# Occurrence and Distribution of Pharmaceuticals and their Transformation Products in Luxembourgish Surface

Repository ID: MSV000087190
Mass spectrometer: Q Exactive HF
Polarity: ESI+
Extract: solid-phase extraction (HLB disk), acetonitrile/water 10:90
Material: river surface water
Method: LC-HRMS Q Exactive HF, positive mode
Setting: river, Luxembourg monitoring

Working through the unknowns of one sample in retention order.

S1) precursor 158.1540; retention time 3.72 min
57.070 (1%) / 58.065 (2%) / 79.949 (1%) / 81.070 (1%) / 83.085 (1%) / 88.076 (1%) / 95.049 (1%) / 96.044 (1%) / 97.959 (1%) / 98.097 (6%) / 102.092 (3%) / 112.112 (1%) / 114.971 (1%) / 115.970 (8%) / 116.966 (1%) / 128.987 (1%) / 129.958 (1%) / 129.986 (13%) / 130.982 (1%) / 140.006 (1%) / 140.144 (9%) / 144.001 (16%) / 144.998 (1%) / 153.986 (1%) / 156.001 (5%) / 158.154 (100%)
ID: Ion C9H20NO+, likely [M+H]+ of C9H19NO; structure open.

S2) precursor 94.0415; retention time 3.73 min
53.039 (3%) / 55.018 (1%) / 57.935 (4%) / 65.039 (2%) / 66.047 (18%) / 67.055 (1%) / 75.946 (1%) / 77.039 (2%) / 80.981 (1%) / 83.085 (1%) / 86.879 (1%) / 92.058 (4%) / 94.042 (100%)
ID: Neutral losses: CO to 66.047. By mass alone: 77.039 C6H5+, 65.039 C5H5+, 55.018 C3H3O+, 53.039 C4H5+. Formula: undetermined. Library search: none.

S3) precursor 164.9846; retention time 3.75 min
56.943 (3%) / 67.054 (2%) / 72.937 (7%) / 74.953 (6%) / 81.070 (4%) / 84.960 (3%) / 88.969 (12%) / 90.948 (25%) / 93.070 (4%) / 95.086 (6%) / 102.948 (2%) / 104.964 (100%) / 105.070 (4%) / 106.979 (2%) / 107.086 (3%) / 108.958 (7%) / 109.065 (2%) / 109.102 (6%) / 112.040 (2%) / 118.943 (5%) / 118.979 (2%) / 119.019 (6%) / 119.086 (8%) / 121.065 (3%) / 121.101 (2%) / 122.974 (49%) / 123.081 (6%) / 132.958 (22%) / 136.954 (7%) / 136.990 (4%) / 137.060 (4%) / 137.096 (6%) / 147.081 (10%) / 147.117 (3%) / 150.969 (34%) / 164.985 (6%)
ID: Reads as iron adduct ion (FeC3H9O4+). (p = 0.97)

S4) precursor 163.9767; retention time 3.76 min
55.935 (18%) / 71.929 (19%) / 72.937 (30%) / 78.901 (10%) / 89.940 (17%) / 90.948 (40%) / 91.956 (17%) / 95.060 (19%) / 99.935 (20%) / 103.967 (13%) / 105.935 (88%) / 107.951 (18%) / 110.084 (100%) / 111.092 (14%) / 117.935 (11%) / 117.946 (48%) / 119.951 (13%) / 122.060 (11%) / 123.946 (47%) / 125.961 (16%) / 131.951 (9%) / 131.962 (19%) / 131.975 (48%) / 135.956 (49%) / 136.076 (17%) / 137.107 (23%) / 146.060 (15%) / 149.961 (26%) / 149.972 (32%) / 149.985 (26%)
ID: Reads as inorganic or metal-containing ion. (p = 0.80)

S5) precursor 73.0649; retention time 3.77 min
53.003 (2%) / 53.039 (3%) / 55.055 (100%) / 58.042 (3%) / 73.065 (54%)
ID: Ion C4H9O+, likely [M+H]+ of C4H8O; structure open. Class: Organooxygen compounds. (p = 0.95).
Annotated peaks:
- 73.065 precursor
- 55.055 C4H7+
Candidates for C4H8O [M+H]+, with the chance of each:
- Butanone, CCC(C)=O, p=47%
- 2-methylpropanal, CC(C)C=O, p=11%
- none of these, p=42%

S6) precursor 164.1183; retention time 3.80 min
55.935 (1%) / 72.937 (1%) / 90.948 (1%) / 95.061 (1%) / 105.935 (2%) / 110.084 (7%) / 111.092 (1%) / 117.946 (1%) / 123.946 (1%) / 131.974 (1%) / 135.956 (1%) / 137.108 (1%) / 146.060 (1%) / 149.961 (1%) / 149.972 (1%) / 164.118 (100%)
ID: Ion formula probably C9H14N3+. (p = 0.51).
Annotated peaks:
- 164.118 precursor
- 137.108 C8H13N2+
- 111.092 C6H11N2+
- 95.061 C5H7N2+

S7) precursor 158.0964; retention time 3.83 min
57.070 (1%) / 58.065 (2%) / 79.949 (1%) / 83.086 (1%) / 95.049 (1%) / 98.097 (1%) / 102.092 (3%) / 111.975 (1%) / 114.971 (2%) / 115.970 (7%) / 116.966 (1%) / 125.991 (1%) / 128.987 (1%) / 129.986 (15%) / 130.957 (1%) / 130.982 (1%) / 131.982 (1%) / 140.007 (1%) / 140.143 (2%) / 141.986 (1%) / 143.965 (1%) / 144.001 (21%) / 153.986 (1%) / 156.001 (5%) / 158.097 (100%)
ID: Formula: undetermined. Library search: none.

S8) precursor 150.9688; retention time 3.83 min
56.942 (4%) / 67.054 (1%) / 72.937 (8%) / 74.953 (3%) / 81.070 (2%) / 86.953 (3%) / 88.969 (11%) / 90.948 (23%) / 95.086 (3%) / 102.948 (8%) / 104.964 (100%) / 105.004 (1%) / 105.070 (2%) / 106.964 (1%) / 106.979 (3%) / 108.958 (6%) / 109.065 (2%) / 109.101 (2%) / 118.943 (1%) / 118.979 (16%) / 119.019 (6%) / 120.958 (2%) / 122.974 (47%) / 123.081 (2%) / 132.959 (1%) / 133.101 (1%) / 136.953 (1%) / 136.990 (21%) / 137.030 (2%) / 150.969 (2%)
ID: Reads as inorganic or metal-containing ion. (p = 0.80)

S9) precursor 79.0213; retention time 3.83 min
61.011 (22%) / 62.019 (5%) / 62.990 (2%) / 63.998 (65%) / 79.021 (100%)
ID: Dimethyl sulfoxide, C[S+](C)[O-]; C2H6OS, [M+H]+. No standard was run. (p = 0.90).
Annotated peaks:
- 79.021 precursor
- 61.011 C2H5S+
Candidates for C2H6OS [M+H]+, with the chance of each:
- Dimethyl sulfoxide, C[S+](C)[O-], p=90%
- none of these, p=10%

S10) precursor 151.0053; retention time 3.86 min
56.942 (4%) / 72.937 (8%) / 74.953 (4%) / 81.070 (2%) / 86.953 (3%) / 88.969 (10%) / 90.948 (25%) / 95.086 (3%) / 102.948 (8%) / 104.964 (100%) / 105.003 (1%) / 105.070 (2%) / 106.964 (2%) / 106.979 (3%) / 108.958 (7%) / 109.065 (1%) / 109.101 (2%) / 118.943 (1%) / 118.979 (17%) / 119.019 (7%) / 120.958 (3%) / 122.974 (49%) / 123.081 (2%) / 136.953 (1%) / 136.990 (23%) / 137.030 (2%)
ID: Reads as inorganic or metal-containing ion. (p = 0.80)

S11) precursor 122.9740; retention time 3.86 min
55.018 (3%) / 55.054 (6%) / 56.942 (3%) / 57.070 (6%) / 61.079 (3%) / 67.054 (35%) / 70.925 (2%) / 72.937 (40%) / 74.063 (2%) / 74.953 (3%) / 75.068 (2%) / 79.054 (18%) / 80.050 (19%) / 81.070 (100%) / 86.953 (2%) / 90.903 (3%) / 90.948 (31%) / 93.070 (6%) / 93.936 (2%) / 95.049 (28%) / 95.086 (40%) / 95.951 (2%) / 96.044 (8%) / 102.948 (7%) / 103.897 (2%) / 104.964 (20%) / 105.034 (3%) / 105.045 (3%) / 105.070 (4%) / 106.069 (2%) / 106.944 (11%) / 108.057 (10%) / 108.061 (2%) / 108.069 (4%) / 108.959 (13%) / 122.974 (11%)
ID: Neutral losses: H2O to 104.964, CH4O to 90.948. Formula: undetermined. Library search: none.

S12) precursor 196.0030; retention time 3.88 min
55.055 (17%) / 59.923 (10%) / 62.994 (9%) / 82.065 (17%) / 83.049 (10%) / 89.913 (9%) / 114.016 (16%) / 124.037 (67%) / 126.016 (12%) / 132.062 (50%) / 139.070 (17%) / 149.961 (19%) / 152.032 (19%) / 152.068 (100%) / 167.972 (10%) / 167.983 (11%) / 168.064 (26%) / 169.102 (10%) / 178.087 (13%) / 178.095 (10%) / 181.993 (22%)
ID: Reads as iron adduct ion (FeC4H12O5+). A better scan would help confirm this. (p = 0.95)

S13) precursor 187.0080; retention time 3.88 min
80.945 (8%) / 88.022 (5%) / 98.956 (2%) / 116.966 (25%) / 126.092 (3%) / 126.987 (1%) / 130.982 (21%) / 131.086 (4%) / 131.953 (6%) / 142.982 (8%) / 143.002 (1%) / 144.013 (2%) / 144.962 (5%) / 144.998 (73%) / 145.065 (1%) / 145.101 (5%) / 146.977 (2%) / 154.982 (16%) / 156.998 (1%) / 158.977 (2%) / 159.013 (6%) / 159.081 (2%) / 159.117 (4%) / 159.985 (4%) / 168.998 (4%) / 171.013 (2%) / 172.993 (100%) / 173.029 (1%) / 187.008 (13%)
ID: Neutral losses: CH4O to 154.982, C2H2O to 144.998. Formula: undetermined. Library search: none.

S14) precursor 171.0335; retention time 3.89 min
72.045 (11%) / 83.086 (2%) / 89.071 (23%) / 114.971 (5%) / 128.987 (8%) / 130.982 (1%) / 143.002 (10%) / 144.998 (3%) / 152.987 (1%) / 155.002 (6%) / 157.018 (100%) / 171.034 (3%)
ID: Reads as calcium adduct ion (CaC7H10NNa+). (p = 0.72)

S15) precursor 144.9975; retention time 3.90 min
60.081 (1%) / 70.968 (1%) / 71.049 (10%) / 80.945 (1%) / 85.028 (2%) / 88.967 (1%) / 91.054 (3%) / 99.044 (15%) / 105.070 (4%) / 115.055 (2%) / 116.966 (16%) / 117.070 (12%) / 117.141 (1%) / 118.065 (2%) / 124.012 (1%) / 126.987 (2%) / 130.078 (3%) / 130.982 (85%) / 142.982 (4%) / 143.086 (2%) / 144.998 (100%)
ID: Reads as inorganic or metal-containing ion. (p = 0.80)

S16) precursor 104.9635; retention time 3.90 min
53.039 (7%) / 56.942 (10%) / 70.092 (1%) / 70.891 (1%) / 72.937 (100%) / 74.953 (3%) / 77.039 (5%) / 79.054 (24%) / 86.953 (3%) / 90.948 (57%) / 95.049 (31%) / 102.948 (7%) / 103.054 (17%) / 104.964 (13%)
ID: Reads as iron adduct ion (FeCH5O2+). (p = 0.97)
